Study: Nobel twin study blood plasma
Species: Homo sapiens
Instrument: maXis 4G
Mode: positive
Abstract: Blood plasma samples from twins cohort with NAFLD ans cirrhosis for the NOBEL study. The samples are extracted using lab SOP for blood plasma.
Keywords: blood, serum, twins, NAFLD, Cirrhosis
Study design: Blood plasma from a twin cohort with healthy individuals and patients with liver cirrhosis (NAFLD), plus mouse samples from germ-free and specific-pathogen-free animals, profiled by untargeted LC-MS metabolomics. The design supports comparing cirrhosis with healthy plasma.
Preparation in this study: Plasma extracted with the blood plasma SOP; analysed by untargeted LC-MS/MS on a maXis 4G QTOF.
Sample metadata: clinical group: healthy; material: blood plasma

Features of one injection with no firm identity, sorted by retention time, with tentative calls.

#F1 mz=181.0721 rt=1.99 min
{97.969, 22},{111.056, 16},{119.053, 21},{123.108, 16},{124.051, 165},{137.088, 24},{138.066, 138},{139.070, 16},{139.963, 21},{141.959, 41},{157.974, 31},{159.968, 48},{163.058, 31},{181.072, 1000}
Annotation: Tentative composition C7H9N4O2+.
Structure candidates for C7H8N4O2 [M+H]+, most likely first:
  26% Paraxanthine, Cn1c(O)nc2ncn(C)c2c1=O
  7% Theophylline, Cn1c(=O)c2[nH]cnc2n(C)c1=O
  67% not listed
Peak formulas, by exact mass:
  111.056 C5H7N2O+ (C2H2N2O lost)
  124.051 C5H6N3O+ (C2H3NO lost)
  138.066 C6H8N3O+ (HNCO lost)
  181.072 C7H9N4O2+ (precursor)

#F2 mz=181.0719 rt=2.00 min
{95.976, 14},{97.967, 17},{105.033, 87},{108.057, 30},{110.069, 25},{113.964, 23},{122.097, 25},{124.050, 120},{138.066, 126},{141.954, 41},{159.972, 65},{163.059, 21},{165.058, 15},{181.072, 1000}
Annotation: Ion C7H9N4O2+, likely [M+H]+ of C7H8N4O2; structure open.

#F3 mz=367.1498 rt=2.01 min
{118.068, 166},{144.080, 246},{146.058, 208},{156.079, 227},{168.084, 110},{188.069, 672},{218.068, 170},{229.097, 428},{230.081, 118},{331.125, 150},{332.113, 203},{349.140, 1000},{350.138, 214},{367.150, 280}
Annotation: Ion formula C17H23N2O7+; adduct and structure open.
Peak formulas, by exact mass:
  144.080 C10H10N+
  156.079 C11H10N+
  188.069 C11H10NO2+
  218.068 C11H10N2O3+•
  229.097 C13H13N2O2+
  230.081 C13H12NO3+
  332.113 C17H18NO6+ (H2O + NH3 lost)
  367.150 C17H23N2O7+ (precursor)

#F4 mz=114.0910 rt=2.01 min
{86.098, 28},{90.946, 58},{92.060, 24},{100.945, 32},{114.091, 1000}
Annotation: Tentative composition C6H12NO+. This scan alone may not settle the call.

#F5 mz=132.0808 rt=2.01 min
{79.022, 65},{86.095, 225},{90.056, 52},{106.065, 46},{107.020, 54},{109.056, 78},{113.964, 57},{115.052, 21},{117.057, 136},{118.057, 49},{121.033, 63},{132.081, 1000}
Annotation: Tentative composition C9H10N+.

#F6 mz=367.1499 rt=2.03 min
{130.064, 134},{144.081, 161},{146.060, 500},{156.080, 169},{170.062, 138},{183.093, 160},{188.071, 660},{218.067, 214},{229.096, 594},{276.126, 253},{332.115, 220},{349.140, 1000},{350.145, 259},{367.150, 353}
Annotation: Ion formula C17H23N2O7+; adduct and structure open.

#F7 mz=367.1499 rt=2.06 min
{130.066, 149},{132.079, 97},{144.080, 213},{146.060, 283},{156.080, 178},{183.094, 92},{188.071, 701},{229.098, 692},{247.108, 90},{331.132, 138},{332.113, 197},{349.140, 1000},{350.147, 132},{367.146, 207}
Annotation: Tentative composition C17H23N2O7+. This scan alone may not settle the call.

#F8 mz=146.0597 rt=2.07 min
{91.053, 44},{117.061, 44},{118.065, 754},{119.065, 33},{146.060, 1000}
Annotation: Ion formula C9H8NO+; adduct and structure open. This scan alone may not settle the call.
Peak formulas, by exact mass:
  118.065 C8H8N+ (CO lost)
  146.060 C9H8NO+ (precursor)

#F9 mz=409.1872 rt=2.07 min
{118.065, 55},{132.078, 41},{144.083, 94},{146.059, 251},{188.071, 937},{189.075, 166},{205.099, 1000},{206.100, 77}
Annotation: Ion formula C22H25N4O4+; adduct and structure open. Class: Indoles and derivatives.
Peak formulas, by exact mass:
  118.065 C8H8N+
  146.059 C9H8NO+
  188.071 C11H10NO2+

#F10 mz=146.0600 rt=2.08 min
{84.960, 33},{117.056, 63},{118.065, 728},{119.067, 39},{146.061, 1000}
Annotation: Ion formula C9H8NO+; adduct and structure open. This scan alone may not settle the call.
Peak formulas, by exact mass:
  118.065 C8H8N+ (CO lost)
  146.061 C9H8NO+ (precursor)

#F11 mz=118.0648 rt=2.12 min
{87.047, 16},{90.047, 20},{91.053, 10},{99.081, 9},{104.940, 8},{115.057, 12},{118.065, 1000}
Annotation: Ion formula C8H8N+; adduct and structure open. This scan alone may not settle the call.

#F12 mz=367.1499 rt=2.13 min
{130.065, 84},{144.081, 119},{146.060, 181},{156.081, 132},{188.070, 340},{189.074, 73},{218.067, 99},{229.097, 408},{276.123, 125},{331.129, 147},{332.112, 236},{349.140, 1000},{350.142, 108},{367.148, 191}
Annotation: Ion formula C17H23N2O7+; adduct and structure open.
Peak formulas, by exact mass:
  130.065 C9H8N+
  144.081 C10H10N+
  146.060 C9H8NO+
  156.081 C11H10N+
  188.070 C11H10NO2+
  229.097 C13H13N2O2+
  276.123 C15H18NO4+ (C2H5NO3 lost)
  331.129 C17H19N2O5+ (2 H2O lost)
  332.112 C17H18NO6+ (H2O + NH3 lost)
  367.148 C17H23N2O7+ (precursor)

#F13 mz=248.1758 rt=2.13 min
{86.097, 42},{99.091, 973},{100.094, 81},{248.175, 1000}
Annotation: By mass alone: 99.091 C5H11N2+. Ranked ion formulas (unconfirmed): C14H22N3O+ 0.21. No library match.

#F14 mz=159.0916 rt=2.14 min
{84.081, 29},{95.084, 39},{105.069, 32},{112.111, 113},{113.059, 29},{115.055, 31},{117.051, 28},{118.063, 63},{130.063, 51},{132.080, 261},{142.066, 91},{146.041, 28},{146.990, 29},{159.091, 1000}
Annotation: Ion C10H11N2+, likely [M+H]+ of C10H10N2; structure open.

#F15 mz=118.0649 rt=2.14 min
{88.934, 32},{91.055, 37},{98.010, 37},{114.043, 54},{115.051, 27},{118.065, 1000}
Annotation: Tentative composition C8H8N+.

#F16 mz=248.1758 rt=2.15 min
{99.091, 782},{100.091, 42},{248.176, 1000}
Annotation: Tentative composition C14H22N3O+. Class: Carboxylic acids and derivatives.
Structure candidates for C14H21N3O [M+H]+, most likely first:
  39% N-(2,6-dimethylphenyl)-2-piperazin-1-ylacetamide, Cc1cccc(C)c1NC(=O)CN1CCNCC1
  4% N-(2-phenylethyl)-2-piperazin-1-ylacetamide, O=C(CN1CCNCC1)NCCc1ccccc1
  57% not listed
Peak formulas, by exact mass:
  99.091 C5H11N2+
  248.176 C14H22N3O+ (precursor)

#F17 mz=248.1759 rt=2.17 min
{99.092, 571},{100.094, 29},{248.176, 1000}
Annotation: Tentative composition C14H22N3O+.
Structure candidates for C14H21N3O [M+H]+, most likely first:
  39% N-(2,6-dimethylphenyl)-2-piperazin-1-ylacetamide, Cc1cccc(C)c1NC(=O)CN1CCNCC1
  4% N-(2-phenylethyl)-2-piperazin-1-ylacetamide, O=C(CN1CCNCC1)NCCc1ccccc1
  57% not listed
Peak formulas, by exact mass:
  99.092 C5H11N2+
  248.176 C14H22N3O+ (precursor)

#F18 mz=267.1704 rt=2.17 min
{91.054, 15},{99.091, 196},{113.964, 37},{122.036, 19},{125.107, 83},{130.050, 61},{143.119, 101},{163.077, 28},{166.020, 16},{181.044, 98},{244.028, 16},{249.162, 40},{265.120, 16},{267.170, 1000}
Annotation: Tentative composition C14H23N2O3+.
Structure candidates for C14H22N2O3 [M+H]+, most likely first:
  22% 1-(2-methoxyphenoxy)-3-piperazin-1-ylpropan-2-ol, COc1ccccc1OCC(O)CN1CCNCC1
  8% 1-(4-methoxyphenoxy)-3-piperazin-1-ylpropan-2-ol, COc1ccc(OCC(O)CN2CCNCC2)cc1
  70% not listed
Peak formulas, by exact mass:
  91.054 C7H7+
  99.091 C5H11N2+
  125.107 C7H13N2+
  130.050 C5H8NO3+
  267.170 C14H23N2O3+ (precursor)

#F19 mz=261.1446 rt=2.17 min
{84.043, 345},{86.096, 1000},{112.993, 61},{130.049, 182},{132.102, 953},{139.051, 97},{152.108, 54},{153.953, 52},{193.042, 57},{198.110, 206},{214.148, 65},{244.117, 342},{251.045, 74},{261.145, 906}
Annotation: Tentatively gamma-Glutamylleucine, CC(C)CC(NC(=O)CCC(N)C(=O)O)C(=O)O or a related isomer (C11H20N2O5, [M+H]+). Class: Carboxylic acids and derivatives. This scan alone may not settle the call.
Structure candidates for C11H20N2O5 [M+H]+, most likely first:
  32% gamma-Glutamylleucine, CC(C)CC(NC(=O)CCC(N)C(=O)O)C(=O)O
  23% gamma-Glu-Ile, CCC(C)C(NC(=O)CCC(N)C(=O)O)C(=O)O
  3% 2-[[(4S)-4-amino-4-carboxybutanoyl]amino]hexanoic acid, CCCCC(NC(=O)CCC(N)C(=O)O)C(=O)O
  3% Glu-Leu, CC(C)CC(NC(=O)C(N)CCC(=O)O)C(=O)O
  39% not listed
Peak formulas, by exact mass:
  84.043 C4H6NO+
  86.096 C5H12N+
  130.049 C5H8NO3+
  132.102 C6H14NO2+
  244.117 C11H18NO5+ (NH3 lost)
  261.145 C11H21N2O5+ (precursor)

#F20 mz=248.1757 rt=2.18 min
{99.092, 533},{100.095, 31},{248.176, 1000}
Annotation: Tentative composition C14H22N3O+. Class: Carboxylic acids and derivatives.
Structure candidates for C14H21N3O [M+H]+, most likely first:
  41% N-(2,6-dimethylphenyl)-2-piperazin-1-ylacetamide, Cc1cccc(C)c1NC(=O)CN1CCNCC1
  59% not listed
Peak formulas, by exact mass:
  99.092 C5H11N2+
  248.176 C14H22N3O+ (precursor)

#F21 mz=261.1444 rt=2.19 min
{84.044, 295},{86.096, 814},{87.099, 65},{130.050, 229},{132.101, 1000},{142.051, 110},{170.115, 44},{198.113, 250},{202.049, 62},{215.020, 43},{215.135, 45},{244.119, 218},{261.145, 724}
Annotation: Tentatively gamma-Glutamylleucine, CC(C)CC(NC(=O)CCC(N)C(=O)O)C(=O)O or a related isomer (C11H20N2O5, [M+H]+). Class: Carboxylic acids and derivatives.
Structure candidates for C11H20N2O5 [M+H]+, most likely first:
  55% gamma-Glutamylleucine, CC(C)CC(NC(=O)CCC(N)C(=O)O)C(=O)O
  15% gamma-Glu-Ile, CCC(C)C(NC(=O)CCC(N)C(=O)O)C(=O)O
  8% 2-[[(4S)-4-amino-4-carboxybutanoyl]amino]hexanoic acid, CCCCC(NC(=O)CCC(N)C(=O)O)C(=O)O
  22% not listed
Peak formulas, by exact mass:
  84.044 C4H6NO+
  86.096 C5H12N+
  130.050 C5H8NO3+
  132.101 C6H14NO2+
  142.051 C6H8NO3+
  198.113 C10H16NO3+ (CH5NO2 lost)
  261.145 C11H21N2O5+ (precursor)

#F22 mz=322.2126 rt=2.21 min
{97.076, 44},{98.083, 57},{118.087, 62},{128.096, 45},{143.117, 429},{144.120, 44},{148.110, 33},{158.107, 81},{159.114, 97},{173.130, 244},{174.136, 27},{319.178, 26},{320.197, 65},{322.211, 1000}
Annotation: Ion C17H28N3O3+, likely [M+H]+ of C17H27N3O3; structure open.

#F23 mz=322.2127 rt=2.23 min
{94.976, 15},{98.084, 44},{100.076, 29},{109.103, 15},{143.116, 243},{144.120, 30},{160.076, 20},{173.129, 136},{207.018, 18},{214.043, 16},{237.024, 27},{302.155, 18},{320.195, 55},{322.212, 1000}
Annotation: Tentative composition C17H28N3O3+.

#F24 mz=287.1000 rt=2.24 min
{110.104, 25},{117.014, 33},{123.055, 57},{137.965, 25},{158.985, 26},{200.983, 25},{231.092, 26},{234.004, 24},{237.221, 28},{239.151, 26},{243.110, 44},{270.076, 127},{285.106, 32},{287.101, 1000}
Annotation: Tentative composition C13H16N2NaO4+. This scan alone may not settle the call.

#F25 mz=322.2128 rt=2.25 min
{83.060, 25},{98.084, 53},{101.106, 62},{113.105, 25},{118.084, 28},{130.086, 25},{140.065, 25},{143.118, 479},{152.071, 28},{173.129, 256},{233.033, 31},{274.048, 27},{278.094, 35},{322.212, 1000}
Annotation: Tentative composition C17H28N3O3+.
Peak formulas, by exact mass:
  83.060 C4H7N2+
  101.106 C5H13N2+
  130.086 C6H12NO2+
  143.118 C7H15N2O+
  152.071 C8H10NO2+
  173.129 C8H17N2O2+
  322.212 C17H28N3O3+ (precursor)

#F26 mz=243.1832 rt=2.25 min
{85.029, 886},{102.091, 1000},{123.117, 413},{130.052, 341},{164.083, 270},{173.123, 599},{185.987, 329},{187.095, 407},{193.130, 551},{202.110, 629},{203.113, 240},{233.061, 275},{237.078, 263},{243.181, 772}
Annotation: By mass alone: 102.091 C5H12NO+. Formula: undetermined. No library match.

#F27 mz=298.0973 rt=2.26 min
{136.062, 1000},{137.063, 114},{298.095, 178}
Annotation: Tentatively 5'-methylthioadenosine, CSCC1OC(n2cnc3c(N)ncnc32)C(O)C1O or a related isomer (C11H15N5O3S, [M+H]+).
Structure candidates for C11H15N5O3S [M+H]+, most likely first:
  45% 5'-methylthioadenosine, CSCC1OC(n2cnc3c(N)ncnc32)C(O)C1O
  55% not listed
Peak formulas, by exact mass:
  136.062 C5H6N5+
  298.095 C11H16N5O3S+ (precursor)

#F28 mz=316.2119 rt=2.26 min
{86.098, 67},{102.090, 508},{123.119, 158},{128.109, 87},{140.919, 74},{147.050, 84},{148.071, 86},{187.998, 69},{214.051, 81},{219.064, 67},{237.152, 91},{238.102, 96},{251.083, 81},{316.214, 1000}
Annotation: Formula: undetermined. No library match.

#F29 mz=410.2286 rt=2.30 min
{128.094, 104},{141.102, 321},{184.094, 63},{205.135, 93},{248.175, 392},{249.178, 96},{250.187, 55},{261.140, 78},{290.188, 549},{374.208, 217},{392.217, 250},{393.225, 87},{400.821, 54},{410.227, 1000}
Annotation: Mass differences fit H2O to 392.217, 2 H2O to 374.208, C6H10O5 to 248.175. Ranked ion formulas (unconfirmed): C20H32N3O6+ 0.58. The first would be C20H31N3O6 as [M+H]+. If C20H32N3O6+: fragment formulas: 392.217 C20H30N3O5+, 248.175 C14H22N3O+, 141.102 C7H13N2O+. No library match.
